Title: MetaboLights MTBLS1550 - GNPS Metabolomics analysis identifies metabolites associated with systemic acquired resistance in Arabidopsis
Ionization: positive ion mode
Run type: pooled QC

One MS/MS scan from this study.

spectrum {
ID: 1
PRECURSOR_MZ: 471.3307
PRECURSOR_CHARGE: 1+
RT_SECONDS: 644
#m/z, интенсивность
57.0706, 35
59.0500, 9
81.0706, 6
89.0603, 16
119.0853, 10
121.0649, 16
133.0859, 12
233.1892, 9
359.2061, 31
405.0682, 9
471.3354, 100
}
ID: Ranked ion formulas (unconfirmed): C26H47O7+ (score 0.83, explains 70%). The first would be C26H46O7 as [M+H]+. Assuming C26H47O7+: fragments: 359.2061 C18H31O7+, 121.0649 C8H9O+, 119.0853 C9H11+, 81.0706 C6H9+, 59.0500 C3H7O+, 57.0706 C4H9+. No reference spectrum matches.
